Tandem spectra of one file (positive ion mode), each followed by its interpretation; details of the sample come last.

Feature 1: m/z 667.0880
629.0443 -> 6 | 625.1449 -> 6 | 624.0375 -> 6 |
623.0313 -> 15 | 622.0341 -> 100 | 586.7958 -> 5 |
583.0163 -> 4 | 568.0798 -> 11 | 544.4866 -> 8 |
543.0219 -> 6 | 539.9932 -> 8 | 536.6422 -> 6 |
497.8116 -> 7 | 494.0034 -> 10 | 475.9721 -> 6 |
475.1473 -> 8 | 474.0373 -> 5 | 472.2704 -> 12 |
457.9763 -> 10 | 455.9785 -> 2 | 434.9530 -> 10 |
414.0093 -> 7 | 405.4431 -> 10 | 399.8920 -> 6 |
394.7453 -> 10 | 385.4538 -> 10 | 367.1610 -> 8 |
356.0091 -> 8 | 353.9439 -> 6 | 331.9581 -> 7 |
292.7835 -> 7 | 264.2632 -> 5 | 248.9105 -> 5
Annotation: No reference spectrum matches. Formula: undetermined. RT = 272 s

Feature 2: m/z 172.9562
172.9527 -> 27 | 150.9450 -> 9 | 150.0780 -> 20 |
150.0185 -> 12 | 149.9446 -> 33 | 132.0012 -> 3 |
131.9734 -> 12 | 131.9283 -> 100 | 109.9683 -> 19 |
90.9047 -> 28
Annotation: Reads as inorganic or metal-containing ion. Confidence 0.80. RT = 273 s

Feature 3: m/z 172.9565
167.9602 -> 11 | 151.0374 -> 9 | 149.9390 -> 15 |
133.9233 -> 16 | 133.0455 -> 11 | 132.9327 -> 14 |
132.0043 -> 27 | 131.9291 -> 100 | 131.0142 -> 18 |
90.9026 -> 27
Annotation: Reads as inorganic or metal-containing ion. Confidence 0.80. RT = 259 s

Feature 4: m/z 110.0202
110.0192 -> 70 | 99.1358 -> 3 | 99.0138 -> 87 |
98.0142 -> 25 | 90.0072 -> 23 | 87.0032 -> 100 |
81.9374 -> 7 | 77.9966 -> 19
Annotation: Probably not a sample metabolite as such: magnesium adduct ion, MgC2H7O2Na+. A better scan would help confirm this. Confidence 0.77. RT = 257 s

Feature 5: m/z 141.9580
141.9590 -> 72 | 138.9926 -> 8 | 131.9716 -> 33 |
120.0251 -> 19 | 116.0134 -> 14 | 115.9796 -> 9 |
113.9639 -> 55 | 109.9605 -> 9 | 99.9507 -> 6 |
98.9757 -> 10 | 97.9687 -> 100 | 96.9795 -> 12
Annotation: Reads as inorganic or metal-containing ion. Confidence 0.80. RT = 263 s

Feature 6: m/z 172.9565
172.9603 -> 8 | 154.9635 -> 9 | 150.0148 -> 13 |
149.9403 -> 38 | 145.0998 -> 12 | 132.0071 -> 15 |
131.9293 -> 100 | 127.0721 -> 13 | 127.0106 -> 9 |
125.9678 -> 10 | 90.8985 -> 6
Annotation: Reads as inorganic or metal-containing ion. Confidence 0.80. RT = 272 s

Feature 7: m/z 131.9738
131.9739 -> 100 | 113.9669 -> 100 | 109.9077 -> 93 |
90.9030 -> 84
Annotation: Best ion formula, uncertain: CH5NNaOP2+. A better scan would help confirm this. RT = 276 s

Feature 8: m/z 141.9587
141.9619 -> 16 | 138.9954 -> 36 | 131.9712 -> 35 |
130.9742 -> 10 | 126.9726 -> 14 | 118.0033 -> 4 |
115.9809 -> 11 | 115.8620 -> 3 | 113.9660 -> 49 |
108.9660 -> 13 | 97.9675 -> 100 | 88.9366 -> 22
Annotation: Reads as inorganic or metal-containing ion. Confidence 0.80. RT = 255 s

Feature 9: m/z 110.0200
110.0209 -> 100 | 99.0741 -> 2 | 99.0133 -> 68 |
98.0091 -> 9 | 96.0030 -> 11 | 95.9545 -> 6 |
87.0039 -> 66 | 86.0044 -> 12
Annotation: Probably not a sample metabolite as such: magnesium adduct ion, MgC2H7O2Na+. A better scan would help confirm this. Confidence 0.76. RT = 259 s

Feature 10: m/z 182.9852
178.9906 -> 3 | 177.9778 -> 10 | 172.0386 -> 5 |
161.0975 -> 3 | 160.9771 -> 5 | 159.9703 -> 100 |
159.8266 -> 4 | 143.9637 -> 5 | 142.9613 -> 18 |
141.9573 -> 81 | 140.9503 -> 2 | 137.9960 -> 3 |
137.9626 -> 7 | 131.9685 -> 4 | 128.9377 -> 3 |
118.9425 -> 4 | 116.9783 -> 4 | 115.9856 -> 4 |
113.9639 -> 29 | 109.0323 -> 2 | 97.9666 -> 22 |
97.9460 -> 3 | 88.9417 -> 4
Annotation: Reads as inorganic or metal-containing ion. Confidence 0.80. RT = 255 s

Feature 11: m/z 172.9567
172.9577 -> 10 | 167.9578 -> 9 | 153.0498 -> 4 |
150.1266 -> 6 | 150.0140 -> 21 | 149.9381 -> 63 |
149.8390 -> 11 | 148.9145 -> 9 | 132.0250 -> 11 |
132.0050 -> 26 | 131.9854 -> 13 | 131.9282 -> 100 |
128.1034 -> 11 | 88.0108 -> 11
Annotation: Reads as inorganic or metal-containing ion. Confidence 0.80. RT = 275 s

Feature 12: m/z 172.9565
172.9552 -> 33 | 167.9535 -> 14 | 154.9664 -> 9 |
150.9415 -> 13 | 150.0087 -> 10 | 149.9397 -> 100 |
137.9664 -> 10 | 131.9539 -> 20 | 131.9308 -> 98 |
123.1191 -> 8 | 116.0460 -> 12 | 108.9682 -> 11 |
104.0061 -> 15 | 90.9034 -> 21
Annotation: Reads as inorganic or metal-containing ion. Confidence 0.80. RT = 263 s

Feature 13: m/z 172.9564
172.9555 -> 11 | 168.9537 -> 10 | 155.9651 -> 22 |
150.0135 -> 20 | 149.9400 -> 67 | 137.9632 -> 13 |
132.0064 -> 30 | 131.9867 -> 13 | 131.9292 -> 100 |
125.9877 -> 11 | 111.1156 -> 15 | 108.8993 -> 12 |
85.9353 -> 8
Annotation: Reads as inorganic or metal-containing ion. Confidence 0.80. RT = 278 s

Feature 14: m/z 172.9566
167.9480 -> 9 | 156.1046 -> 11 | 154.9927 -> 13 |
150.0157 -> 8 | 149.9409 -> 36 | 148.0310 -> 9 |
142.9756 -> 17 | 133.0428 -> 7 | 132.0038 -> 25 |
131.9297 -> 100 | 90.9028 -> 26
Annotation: Reads as inorganic or metal-containing ion. Confidence 0.80. RT = 276 s

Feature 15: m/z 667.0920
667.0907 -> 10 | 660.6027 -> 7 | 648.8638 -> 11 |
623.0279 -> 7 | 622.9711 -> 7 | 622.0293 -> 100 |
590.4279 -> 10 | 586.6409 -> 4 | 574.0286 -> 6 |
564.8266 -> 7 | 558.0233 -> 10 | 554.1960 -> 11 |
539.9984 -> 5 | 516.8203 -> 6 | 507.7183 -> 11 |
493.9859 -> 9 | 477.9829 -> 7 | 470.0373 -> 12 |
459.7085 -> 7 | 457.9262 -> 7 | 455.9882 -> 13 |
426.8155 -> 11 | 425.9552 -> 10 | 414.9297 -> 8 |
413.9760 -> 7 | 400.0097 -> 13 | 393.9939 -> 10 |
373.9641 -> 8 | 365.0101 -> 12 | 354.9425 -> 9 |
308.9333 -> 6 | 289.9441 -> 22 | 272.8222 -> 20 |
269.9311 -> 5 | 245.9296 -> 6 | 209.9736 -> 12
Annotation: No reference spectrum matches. Formula: undetermined. RT = 273 s

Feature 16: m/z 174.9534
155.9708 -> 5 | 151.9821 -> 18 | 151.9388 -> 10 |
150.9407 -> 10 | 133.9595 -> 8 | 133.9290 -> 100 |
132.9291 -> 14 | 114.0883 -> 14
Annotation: Reads as inorganic or metal-containing ion. A better scan would help confirm this. Confidence 0.66. RT = 280 s

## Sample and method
MS platform: maXis
Method: C18 reverse phase, ESI positive, maXis
Run type: blank
Project: Children Saliva
Keywords: Saliva Childhood Caries Health
Accession: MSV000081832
